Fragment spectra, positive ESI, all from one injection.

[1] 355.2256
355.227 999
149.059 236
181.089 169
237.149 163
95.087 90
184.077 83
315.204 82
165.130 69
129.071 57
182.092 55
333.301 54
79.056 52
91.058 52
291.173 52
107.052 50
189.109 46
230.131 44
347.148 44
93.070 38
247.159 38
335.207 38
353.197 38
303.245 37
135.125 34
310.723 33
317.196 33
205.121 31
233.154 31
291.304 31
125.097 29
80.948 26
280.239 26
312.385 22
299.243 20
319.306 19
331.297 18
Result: Fragments with one fitting formula: 129.071 C10H9+, 125.097 C8H13O+, 95.087 C7H11+, 93.070 C7H9+. tR 489 s.

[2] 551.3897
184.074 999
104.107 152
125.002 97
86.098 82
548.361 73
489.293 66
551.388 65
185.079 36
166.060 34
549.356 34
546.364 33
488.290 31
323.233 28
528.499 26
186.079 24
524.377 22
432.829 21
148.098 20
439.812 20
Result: Ion formula probably C28H57NO7P+. The selected precursor is its M+1 isotope peak. tR 495 s.

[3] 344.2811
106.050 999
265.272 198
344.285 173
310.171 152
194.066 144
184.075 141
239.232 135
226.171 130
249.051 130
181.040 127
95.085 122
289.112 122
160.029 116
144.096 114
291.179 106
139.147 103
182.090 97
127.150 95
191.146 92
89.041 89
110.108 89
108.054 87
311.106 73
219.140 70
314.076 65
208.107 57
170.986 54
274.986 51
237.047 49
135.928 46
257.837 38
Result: Ion formula probably C19H38NO4+. tR 495 s.

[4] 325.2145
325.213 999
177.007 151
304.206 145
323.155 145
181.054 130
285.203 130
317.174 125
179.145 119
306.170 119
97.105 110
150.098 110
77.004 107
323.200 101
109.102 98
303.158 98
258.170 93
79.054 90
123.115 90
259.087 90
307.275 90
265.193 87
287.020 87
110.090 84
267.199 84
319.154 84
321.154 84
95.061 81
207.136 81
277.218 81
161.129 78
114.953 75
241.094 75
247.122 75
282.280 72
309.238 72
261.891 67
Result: Ion formula C20H30NaO2+; adduct and structure open. Another ion of the same compound would help confirm this. Much of the strong signal is not assigned to this ion. tR 539 s.

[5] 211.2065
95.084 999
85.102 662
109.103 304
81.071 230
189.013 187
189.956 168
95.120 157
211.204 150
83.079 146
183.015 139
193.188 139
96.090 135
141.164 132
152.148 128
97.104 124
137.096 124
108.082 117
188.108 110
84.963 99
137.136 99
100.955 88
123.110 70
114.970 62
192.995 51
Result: Ion formula probably C14H27O+. tR 540 s.

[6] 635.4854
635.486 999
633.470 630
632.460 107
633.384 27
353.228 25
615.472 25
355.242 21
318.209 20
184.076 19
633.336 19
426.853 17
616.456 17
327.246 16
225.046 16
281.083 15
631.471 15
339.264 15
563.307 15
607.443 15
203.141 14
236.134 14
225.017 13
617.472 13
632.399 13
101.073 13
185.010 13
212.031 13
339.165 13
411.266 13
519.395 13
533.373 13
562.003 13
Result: Tentative formulas, best first: C33H67N2O9+ 0.82. The first would be C33H66N2O9 as [M+H]+. tR 620 s.

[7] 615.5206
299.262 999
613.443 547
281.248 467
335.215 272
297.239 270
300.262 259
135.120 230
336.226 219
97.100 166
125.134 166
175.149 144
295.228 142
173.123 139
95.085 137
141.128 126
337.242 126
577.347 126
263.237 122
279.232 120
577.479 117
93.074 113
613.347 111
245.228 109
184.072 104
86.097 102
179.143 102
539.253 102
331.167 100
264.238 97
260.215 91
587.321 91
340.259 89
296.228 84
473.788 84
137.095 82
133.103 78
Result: Fragments with one fitting formula: 141.128 C9H17O+, 125.134 C9H17+, 86.097 C5H12N+. tR 650 s.

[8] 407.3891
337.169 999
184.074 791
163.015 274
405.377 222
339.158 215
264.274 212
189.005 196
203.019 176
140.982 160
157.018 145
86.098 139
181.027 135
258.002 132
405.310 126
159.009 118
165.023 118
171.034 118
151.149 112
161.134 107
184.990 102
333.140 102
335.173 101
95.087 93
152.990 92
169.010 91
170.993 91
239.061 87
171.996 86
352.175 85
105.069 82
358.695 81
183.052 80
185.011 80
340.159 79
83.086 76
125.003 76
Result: Fragments with one fitting formula: 151.149 C11H19+, 95.087 C7H11+, 83.086 C6H11+. tR 657 s.

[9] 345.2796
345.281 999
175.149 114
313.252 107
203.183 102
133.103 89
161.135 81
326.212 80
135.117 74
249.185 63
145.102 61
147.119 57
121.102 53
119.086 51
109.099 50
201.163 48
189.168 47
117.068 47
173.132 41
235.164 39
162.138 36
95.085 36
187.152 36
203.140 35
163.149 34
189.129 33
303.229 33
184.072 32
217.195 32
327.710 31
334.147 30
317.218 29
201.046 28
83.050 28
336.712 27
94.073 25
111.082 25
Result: Ion formula C23H37O2+; adduct and structure open. tR 668 s.

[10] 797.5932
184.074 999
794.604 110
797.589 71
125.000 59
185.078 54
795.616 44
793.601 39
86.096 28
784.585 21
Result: Ion formula probably C45H83NO8P+. tR 722 s.

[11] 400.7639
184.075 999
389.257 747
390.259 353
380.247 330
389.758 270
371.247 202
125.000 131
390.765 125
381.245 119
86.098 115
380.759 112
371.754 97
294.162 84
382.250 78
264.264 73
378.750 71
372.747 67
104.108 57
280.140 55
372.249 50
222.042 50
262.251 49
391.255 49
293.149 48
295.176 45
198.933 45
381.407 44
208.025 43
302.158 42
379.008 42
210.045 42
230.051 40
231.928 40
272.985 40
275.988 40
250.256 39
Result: Neutral losses: HF to 380.759. Fragments with one fitting formula: 104.108 C5H14NO+. tR 737 s.

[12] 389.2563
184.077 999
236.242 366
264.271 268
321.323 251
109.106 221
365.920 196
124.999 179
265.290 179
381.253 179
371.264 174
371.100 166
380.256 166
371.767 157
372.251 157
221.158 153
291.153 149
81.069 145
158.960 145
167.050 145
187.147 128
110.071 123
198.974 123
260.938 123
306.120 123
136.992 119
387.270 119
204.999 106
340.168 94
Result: Fragments with one fitting formula: 110.071 C5H8N3+, 81.069 C6H9+. tR 741 s.

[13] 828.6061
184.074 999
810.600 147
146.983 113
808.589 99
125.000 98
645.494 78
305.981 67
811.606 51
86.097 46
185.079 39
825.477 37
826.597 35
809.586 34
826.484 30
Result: Tentatively the lipid PC 38:4;O (C46H84NO9P, [M+H]+). The selected precursor is its M+2 isotope peak. tR 781 s.

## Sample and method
Organism: Homo sapiens
Mass spectrometer: maXis 4G
Preparation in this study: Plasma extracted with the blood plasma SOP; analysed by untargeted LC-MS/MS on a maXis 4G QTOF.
Clinical group: healthy
Material: blood plasma
Study: Nobel twin study blood plasma
MassIVE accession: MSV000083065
